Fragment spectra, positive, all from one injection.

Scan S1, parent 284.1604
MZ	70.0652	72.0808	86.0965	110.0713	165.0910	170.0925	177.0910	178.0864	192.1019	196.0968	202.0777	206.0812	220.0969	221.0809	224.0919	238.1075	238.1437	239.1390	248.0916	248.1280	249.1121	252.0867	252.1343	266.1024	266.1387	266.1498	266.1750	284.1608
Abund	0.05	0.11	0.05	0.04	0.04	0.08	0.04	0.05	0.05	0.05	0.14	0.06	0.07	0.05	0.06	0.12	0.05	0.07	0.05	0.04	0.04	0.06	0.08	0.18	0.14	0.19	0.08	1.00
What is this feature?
Best ion formula, uncertain: C13H22N3O4+. Another ion of the same compound would help confirm this. RT 194 s.
Peaks: m/z 284.1608 precursor; m/z 266.1498 C13H20N3O3+ loss of H2O; m/z 252.1343 C12H18N3O3+ loss of CH4O; m/z 239.1390 C12H19N2O3+ loss of CH3NO; m/z 238.1075 C12H16NO4+ loss of CH6N2; m/z 224.0919 C11H14NO4+ loss of C2H8N2; m/z 220.0969 C12H14NO3+ loss of CH8N2O; m/z 206.0812 C11H12NO3+ loss of C2H10N2O; m/z 196.0968 C10H14NO3+ loss of C3H8N2O; m/z 192.1019 C11H14NO2+ loss of C2H8N2O2; m/z 178.0864 C10H12NO2+ loss of C3H10N2O2; m/z 177.0910 C11H13O2+ loss of C2H9N3O2; m/z 170.0925 C7H12N3O2+ loss of C6H10O2; m/z 165.0910 C10H13O2+ loss of C3H9N3O2; m/z 110.0713 C5H8N3+ loss of C8H14O4; m/z 86.0965 C5H12N+ loss of C8H10N2O4; m/z 72.0808 C4H10N+; m/z 70.0652 C4H8N+

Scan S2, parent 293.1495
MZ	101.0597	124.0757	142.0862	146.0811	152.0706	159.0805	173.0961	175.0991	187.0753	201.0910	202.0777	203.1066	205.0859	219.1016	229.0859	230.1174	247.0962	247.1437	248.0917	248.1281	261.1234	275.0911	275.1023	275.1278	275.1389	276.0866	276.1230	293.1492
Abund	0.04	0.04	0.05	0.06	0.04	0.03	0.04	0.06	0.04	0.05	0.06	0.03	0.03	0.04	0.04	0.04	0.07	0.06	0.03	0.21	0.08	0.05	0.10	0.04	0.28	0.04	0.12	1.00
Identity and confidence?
Likely formula C15H20N2O4 ([M+H]+, ion C15H21N2O4+). RT 194 s.
Peaks: m/z 293.1492 precursor; m/z 276.1230 C15H18NO4+ loss of NH3; m/z 275.1389 C15H19N2O3+ loss of H2O; m/z 261.1234 C14H17N2O3+ loss of CH4O; m/z 248.1281 C14H18NO3+ loss of CH3NO; m/z 248.0917 C13H14NO4+ loss of C2H7N; m/z 247.1437 C14H19N2O2+ loss of CH2O2; m/z 247.0962 C14H15O4+ loss of CH6N2; m/z 230.1174 C14H16NO2+ loss of CH5NO2; m/z 229.0859 C14H13O3+ loss of CH8N2O; m/z 219.1016 C13H15O3+ loss of C2H6N2O; m/z 205.0859 C12H13O3+ loss of C3H8N2O; m/z 203.1066 C13H15O2+ loss of C2H6N2O2; m/z 201.0910 C13H13O2+ loss of C2H8N2O2; m/z 187.0753 C12H11O2+ loss of C3H10N2O2; m/z 175.0991 C11H13NO+•; m/z 173.0961 C12H13O+ loss of C3H8N2O3; m/z 159.0805 C11H11O+ loss of C4H10N2O3; m/z 152.0706 C8H10NO2+ loss of C7H11NO2; m/z 146.0811 C6H12NO3+ loss of C9H9NO; m/z 142.0862 C7H12NO2+ loss of C8H9NO2; m/z 124.0757 C7H10NO+ loss of C8H11NO3; m/z 101.0597 C5H9O2+ loss of C10H12N2O2
Candidates for C15H20N2O4 [M+H]+, with the chance of each: Bripiodionen, CC(C)C1OC(=C2C(=O)C(CC(N)=O)N=C2O)C=CC1C (0.14); Epiderstatin, CC1CC(C)C(O)=NC1=CC(=O)CC1CC(=O)N=C(O)C1 (0.09); not listed (0.77)

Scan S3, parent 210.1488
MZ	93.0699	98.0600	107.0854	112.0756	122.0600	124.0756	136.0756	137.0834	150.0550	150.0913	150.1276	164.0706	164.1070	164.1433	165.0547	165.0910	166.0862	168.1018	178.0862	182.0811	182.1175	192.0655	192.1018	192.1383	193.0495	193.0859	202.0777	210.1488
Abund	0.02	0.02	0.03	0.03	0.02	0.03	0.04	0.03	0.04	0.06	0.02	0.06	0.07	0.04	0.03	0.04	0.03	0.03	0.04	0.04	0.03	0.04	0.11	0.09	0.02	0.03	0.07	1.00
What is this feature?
Ion formula C12H20NO2+; adduct and structure open. RT 197 s.
Peaks: m/z 210.1488 precursor; m/z 192.1383 C12H18NO+ loss of H2O; m/z 182.1175 C10H16NO2+ loss of C2H4; m/z 168.1018 C9H14NO2+ loss of C3H6; m/z 166.0862 C9H12NO2+ loss of C3H8; m/z 165.0910 C10H13O2+ loss of C2H7N; m/z 164.1433 C11H18N+ loss of CH2O2; m/z 164.1070 C10H14NO+ loss of C2H6O; m/z 150.1276 C10H16N+ loss of C2H4O2; m/z 150.0913 C9H12NO+ loss of C3H8O; m/z 137.0834 C8H11NO+•; m/z 136.0756 C8H10NO+ loss of C4H10O; m/z 124.0756 C7H10NO+ loss of C5H10O; m/z 122.0600 C7H8NO+ loss of C5H12O; m/z 112.0756 C6H10NO+ loss of C6H10O; m/z 107.0854 C8H11+ loss of C4H9NO2; m/z 98.0600 C5H8NO+ loss of C7H12O; m/z 93.0699 C7H9+ loss of C5H11NO2

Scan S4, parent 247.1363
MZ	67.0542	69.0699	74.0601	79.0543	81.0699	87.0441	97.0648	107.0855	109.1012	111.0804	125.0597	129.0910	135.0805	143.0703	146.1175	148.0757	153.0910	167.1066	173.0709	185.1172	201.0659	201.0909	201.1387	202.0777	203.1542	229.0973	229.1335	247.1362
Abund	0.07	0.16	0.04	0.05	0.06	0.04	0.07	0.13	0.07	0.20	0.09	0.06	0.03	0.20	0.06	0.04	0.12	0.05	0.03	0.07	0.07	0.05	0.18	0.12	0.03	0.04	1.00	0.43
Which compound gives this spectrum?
By mass alone: 143.0703 C7H11O3+, 129.0910 C7H13O2+, 111.0804 C7H11O+, 109.1012 C8H13+, 97.0648 C6H9O+, 81.0699 C6H9+, 69.0699 C5H9+, 67.0542 C5H7+. RT 197 s.

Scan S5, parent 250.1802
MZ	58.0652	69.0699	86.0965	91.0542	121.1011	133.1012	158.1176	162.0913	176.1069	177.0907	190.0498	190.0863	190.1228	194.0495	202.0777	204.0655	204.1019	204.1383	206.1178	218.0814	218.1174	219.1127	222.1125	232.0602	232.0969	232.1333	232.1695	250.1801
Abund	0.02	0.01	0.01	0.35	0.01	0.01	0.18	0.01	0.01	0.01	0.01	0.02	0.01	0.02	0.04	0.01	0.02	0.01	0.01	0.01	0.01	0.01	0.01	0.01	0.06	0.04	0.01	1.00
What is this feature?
Likely formula C15H24NO2 ([M]+, ion C15H24NO2+). RT 198 s.
Peaks: m/z 250.1801 precursor; m/z 158.1176 C8H16NO2+ loss of C7H8; m/z 91.0542 C7H7+ loss of C8H17NO2; m/z 58.0652 C3H8N+ loss of C12H16O2
Candidates, with the chance of each: C[N+](C)(CCCCCC(=O)O)Cc1ccccc1 as [M]+ (in silico) (0.21); 8-(benzylamino)octanoic acid, O=C(O)CCCCCCCNCc1ccccc1 as [M+H]+ (0.03); not listed (0.76)

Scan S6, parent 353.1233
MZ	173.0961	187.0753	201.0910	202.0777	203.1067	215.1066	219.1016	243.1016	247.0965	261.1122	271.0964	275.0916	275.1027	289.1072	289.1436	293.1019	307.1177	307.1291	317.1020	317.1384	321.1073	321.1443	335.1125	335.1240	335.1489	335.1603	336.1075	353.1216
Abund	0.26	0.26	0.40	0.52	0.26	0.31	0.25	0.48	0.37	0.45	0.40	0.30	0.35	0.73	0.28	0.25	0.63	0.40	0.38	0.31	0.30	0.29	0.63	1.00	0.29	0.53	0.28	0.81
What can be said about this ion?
Likely formula C17H20O8 ([M+H]+, ion C17H21O8+). RT 198 s.
Peaks: m/z 353.1216 precursor; m/z 335.1125 C17H19O7+ loss of H2O; m/z 317.1020 C17H17O6+ loss of 2 H2O; m/z 307.1177 C16H19O6+ loss of CH2O2; m/z 293.1019 C15H17O6+ loss of C2H4O2; m/z 289.1072 C16H17O5+ loss of CH2O2 + H2O; m/z 275.0916 C15H15O5+ loss of C2H6O3; m/z 271.0964 C16H15O4+ loss of CH6O4; m/z 261.1122 C15H17O4+ loss of C2H4O4; m/z 247.0965 C14H15O4+ loss of C3H6O4; m/z 243.1016 C15H15O3+ loss of C2H6O5; m/z 219.1016 C13H15O3+ loss of C4H6O5; m/z 215.1066 C14H15O2+ loss of C3H6O6; m/z 203.1067 C13H15O2+ loss of C4H6O6; m/z 201.0910 C13H13O2+ loss of C4H8O6; m/z 187.0753 C12H11O2+ loss of C5H10O6; m/z 173.0961 C12H13O+ loss of C5H8O7

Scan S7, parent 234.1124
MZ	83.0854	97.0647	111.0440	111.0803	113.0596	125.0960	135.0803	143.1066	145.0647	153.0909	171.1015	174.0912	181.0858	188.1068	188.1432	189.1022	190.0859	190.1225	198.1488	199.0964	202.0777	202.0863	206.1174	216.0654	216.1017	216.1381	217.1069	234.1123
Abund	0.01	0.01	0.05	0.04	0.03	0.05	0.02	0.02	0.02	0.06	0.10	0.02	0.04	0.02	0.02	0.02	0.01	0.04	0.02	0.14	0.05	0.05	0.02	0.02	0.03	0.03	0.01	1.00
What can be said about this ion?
Ion formula C13H16NO3+; adduct and structure open. RT 200 s.
Peaks: m/z 234.1123 precursor; m/z 216.1017 C13H14NO2+ loss of H2O; m/z 206.1174 C12H16NO2+ loss of CO; m/z 190.1225 C12H16NO+ loss of CO2; m/z 190.0859 C11H12NO2+ loss of C2H4O; m/z 188.1068 C12H14NO+ loss of CH2O2; m/z 181.0858 C10H13O3+ loss of C3H3N; m/z 174.0912 C11H12NO+ loss of C2H4O2; m/z 153.0909 C9H13O2+ loss of C4H3NO; m/z 145.0647 C10H9O+ loss of C3H7NO2; m/z 135.0803 C9H11O+ loss of C4H5NO2; m/z 125.0960 C8H13O+ loss of C5H3NO2; m/z 113.0596 C6H9O2+ loss of C7H7NO; m/z 111.0803 C7H11O+ loss of C6H5NO2; m/z 111.0440 C6H7O2+ loss of C7H9NO; m/z 97.0647 C6H9O+ loss of C7H7NO2; m/z 83.0854 C6H11+ loss of C7H5NO3

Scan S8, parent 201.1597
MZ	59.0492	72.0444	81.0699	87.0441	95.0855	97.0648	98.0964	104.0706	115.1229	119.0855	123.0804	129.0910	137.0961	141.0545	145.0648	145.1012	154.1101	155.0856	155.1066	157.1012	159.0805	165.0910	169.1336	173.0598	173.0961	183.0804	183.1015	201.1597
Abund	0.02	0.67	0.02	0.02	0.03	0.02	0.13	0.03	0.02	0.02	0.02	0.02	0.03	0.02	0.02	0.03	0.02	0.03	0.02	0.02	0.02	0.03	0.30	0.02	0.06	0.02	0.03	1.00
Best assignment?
Likely formula C10H20N2O2 ([M+H]+, ion C10H21N2O2+). RT 200 s.
Peaks: m/z 201.1597 precursor; m/z 169.1336 C9H17N2O+ loss of CH4O; m/z 104.0706 C4H10NO2+ loss of C6H11N; m/z 98.0964 C6H12N+ loss of C4H9NO2; m/z 95.0855 C7H11+ loss of C3H10N2O2; m/z 72.0444 C3H6NO+ loss of C7H15NO

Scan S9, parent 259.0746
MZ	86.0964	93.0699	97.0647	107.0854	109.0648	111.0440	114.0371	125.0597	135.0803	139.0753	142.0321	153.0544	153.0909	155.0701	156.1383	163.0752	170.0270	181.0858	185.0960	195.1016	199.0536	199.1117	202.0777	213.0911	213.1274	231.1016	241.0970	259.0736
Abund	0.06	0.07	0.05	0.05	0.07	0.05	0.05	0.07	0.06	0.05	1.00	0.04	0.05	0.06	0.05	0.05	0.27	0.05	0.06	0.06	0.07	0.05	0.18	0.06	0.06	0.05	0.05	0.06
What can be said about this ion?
Likely formula C10H14N2O4S ([M+H]+, ion C10H15N2O4S+). Likely class: Carboxylic acids and derivatives. A better scan would help confirm this. RT 201 s.
Peaks: m/z 259.0736 precursor; m/z 199.0536 C8H11N2O2S+ loss of C2H4O2; m/z 181.0858 C10H13O3+ loss of H2N2OS; m/z 170.0270 C7H8NO2S+ loss of C3H7NO2; m/z 163.0752 C10H11O2+ loss of H4N2O2S; m/z 155.0701 C8H11O3+ loss of C2H4N2OS; m/z 153.0909 C9H13O2+ loss of CH2N2O2S; m/z 153.0544 C8H9O3+ loss of C2H6N2OS; m/z 142.0321 C6H8NOS+ loss of C4H7NO3; m/z 139.0753 C8H11O2+ loss of C2H4N2O2S; m/z 135.0803 C9H11O+ loss of CH4N2O3S; m/z 125.0597 C7H9O2+ loss of C3H6N2O2S; m/z 114.0371 C5H8NS+ loss of C5H7NO4; m/z 111.0440 C6H7O2+ loss of C4H8N2O2S; m/z 109.0648 C7H9O+ loss of C3H6N2O3S; m/z 107.0854 C8H11+ loss of C2H4N2O4S; m/z 97.0647 C6H9O+ loss of C4H6N2O3S; m/z 93.0699 C7H9+ loss of C3H6N2O4S; m/z 86.0964 C5H12N+ loss of C5H3NO4S

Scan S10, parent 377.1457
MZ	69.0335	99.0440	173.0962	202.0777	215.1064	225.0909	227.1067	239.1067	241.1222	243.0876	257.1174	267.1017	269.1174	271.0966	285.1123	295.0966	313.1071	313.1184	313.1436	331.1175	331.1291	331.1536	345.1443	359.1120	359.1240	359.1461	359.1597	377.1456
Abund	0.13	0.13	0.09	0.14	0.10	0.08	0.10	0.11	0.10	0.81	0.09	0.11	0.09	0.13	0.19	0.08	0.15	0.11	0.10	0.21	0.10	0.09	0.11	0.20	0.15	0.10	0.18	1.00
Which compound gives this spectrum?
Tentatively Riboflavin, Cc1cc2nc3c(=O)[nH]c(=O)nc-3n(CC(O)C(O)C(O)CO)c2cc1C (C17H20N4O6, [M+H]+). Likely class: Pteridines and derivatives. RT 202 s.
Peaks: m/z 377.1456 precursor; m/z 359.1120 C17H17N3O6+•; m/z 243.0876 C12H11N4O2+ loss of C5H10O4; m/z 227.1067 C15H15O2+ loss of C2H6N4O4; m/z 225.0909 C15H13O2+ loss of C2H8N4O4; m/z 215.1064 C14H15O2+ loss of C3H6N4O4; m/z 173.0962 C12H13O+; m/z 99.0440 C5H7O2+; m/z 69.0335 C4H5O+
Candidates for C17H20N4O6 [M+H]+, with the chance of each: Riboflavin, Cc1cc2nc3c(=O)[nH]c(=O)nc-3n(CC(O)C(O)C(O)CO)c2cc1C (0.61); Cc1ccc2c(nc3c(=O)[nH]c(=O)nc-3n2CC(O)C(O)C(O)CO)c1C (0.06); not listed (0.33)

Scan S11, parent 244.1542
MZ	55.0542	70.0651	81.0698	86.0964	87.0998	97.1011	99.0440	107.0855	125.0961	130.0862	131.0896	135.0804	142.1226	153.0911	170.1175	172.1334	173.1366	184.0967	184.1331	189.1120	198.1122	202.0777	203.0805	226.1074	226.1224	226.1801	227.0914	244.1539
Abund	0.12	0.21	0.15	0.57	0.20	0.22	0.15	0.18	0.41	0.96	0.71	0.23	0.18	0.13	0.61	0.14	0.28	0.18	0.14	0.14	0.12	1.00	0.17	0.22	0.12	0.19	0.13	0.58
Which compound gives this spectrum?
Best ion formula, uncertain: C12H22NO4+. RT 204 s.
Peaks: m/z 244.1539 precursor; m/z 198.1122 C10H16NO3+ loss of C2H6O; m/z 189.1120 C9H17O4+ loss of C3H5N; m/z 184.1331 C10H18NO2+ loss of C2H4O2; m/z 184.0967 C9H14NO3+ loss of C3H8O; m/z 172.1334 C9H18NO2+ loss of C3H4O2; m/z 170.1175 C9H16NO2+ loss of C3H6O2; m/z 153.0911 C9H13O2+ loss of C3H9NO2; m/z 142.1226 C8H16NO+ loss of C4H6O3; m/z 135.0804 C9H11O+ loss of C3H11NO3; m/z 130.0862 C6H12NO2+ loss of C6H10O2; m/z 125.0961 C8H13O+ loss of C4H9NO3; m/z 107.0855 C8H11+ loss of C4H11NO4; m/z 99.0440 C5H7O2+ loss of C7H15NO2; m/z 97.1011 C7H13+ loss of C5H9NO4; m/z 86.0964 C5H12N+ loss of C7H10O4; m/z 81.0698 C6H9+ loss of C6H13NO4; m/z 70.0651 C4H8N+ loss of C8H14O4; m/z 55.0542 C4H7+ loss of C8H15NO4

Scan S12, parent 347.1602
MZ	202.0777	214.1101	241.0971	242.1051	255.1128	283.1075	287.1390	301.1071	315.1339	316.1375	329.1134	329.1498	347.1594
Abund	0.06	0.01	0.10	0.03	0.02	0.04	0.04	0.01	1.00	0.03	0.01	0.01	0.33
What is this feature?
Tentatively COc1cc(-c2nc3c(n2O)C(=O)CC(C)(C)C3)cc(OC)c1OC or a related isomer (C18H22N2O5, [M+H]+). RT 204 s.
Peaks: m/z 347.1594 precursor; m/z 315.1339 C17H19N2O4+ loss of CH4O; m/z 241.0971 C14H13N2O2+ loss of C4H10O3

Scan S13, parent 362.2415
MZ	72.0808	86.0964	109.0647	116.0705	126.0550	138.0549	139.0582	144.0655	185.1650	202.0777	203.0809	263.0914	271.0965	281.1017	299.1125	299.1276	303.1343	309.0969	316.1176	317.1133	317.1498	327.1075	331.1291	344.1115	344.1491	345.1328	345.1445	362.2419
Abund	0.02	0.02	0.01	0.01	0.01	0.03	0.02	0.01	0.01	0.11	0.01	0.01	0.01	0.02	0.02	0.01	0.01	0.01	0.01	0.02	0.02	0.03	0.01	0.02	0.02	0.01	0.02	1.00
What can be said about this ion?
Ion formula C18H33N3NaO3+; adduct and structure open. Another ion of the same compound would help confirm this. RT 205 s.

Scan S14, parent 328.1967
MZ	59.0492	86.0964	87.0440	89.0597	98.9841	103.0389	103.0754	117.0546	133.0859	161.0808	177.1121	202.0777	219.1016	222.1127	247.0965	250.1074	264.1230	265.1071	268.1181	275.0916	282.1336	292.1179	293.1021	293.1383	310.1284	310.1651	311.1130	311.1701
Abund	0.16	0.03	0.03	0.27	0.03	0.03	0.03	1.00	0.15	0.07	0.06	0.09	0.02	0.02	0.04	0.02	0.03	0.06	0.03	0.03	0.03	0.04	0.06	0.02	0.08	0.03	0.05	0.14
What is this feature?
Tentatively COC(=O)COCCOCCOCCOCCOCCO or a related isomer (C13H26O8, [M+NH4]+). RT 207 s.
Peaks: m/z 311.1701 C13H27O8+ loss of NH3; m/z 177.1121 C8H17O4+ loss of C5H13NO4; m/z 161.0808 C7H13O4+ loss of C6H17NO4; m/z 133.0859 C6H13O3+ loss of C7H17NO5; m/z 117.0546 C5H9O3+; m/z 89.0597 C4H9O2+; m/z 59.0492 C3H7O+
Candidates for C13H26O8 [M+NH4]+, with the chance of each: COC(=O)COCCOCCOCCOCCOCCO (0.24); not listed (0.76)

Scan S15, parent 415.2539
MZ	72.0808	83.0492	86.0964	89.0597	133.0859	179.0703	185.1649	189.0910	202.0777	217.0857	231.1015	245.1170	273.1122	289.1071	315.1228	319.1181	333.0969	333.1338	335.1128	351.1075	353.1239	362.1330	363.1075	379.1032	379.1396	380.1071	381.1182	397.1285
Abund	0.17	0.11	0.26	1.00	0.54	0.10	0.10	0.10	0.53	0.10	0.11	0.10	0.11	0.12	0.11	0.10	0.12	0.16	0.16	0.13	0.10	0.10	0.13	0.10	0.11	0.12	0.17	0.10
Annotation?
By mass alone: 133.0859 C6H13O3+, 89.0597 C4H9O2+, 86.0964 C5H12N+, 83.0492 C5H7O+, 72.0808 C4H10N+. RT 209 s.

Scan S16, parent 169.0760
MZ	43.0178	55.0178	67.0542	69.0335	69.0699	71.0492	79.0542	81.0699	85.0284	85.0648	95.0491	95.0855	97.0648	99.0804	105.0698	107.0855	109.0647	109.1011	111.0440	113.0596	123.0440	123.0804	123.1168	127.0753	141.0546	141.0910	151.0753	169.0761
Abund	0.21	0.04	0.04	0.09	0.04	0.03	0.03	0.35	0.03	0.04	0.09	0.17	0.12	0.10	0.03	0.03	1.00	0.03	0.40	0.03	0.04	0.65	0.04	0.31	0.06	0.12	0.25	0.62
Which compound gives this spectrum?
By mass alone: 95.0855 C7H11+, 81.0699 C6H9+. RT 210 s.

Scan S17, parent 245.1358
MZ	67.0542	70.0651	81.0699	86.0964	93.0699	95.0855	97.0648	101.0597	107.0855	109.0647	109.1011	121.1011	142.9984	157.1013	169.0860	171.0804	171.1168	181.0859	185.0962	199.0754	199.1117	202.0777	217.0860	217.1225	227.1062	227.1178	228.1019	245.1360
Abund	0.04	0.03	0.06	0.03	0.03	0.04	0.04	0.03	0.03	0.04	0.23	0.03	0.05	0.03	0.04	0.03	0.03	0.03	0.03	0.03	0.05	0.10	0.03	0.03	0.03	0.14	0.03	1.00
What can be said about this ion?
By mass alone: 171.1168 C13H15+, 169.0860 C9H13O3+, 157.1013 C12H13+, 109.1011 C8H13+, 107.0855 C8H11+, 95.0855 C7H11+, 93.0699 C7H9+, 86.0964 C5H12N+, 81.0699 C6H9+, 70.0651 C4H8N+, 67.0542 C5H7+. RT 211 s.

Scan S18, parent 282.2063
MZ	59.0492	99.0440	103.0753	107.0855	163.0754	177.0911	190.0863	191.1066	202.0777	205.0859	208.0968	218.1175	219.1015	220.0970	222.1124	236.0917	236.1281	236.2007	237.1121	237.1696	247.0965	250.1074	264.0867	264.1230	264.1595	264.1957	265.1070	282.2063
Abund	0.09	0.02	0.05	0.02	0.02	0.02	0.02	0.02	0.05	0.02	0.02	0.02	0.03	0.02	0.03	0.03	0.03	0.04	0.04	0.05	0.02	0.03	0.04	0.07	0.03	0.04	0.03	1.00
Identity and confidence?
Likely formula C16H27NO3 ([M+H]+, ion C16H28NO3+). RT 212 s.

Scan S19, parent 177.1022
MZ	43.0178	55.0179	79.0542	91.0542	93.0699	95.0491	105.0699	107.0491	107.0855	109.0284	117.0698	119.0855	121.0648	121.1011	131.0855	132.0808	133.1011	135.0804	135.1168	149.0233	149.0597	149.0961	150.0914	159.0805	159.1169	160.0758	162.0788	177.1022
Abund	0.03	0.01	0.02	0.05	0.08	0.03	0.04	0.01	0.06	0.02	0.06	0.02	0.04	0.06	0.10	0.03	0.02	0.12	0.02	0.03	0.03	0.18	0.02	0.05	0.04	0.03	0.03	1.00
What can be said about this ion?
Ion formula C10H13N2O+; adduct and structure open. Possibly formed in the source. RT 215 s.
Peaks: m/z 177.1022 precursor; m/z 162.0788 C9H10N2O+•; m/z 160.0758 C10H10NO+ loss of NH3; m/z 150.0914 C9H12NO+ loss of HCN; m/z 135.0804 C9H11O+ loss of CH2N2; m/z 132.0808 C9H10N+ loss of CH3NO; m/z 121.0648 C8H9O+ loss of C2H4N2; m/z 119.0855 C9H11+ loss of CH2N2O; m/z 117.0698 C9H9+ loss of CH4N2O; m/z 107.0855 C8H11+ loss of C2H2N2O; m/z 107.0491 C7H7O+ loss of C3H6N2; m/z 105.0699 C8H9+ loss of C2H4N2O; m/z 95.0491 C6H7O+ loss of C4H6N2; m/z 93.0699 C7H9+ loss of C3H4N2O; m/z 91.0542 C7H7+ loss of C3H6N2O; m/z 79.0542 C6H7+ loss of C4H6N2O; m/z 55.0179 C3H3O+ loss of C7H10N2; m/z 43.0178 C2H3O+ loss of C8H10N2

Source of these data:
Acquired on: Orbitrap Exploris 120
Preparation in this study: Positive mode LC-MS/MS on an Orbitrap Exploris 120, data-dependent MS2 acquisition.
Study design: Interlaboratory LC-MS comparison of marine dissolved organic matter and algal extracts. Samples include an algal extract, a marine DOM sample, and mixtures of the two at different ratios, measured in triplicate with blanks and QC.
This injection: material: algal extract mixed with marine dissolved organic matter; method: positive mode, MS2, Orbitrap Exploris 120
Dataset: DOM Interlab LCMS Study - Lab 19
Keywords: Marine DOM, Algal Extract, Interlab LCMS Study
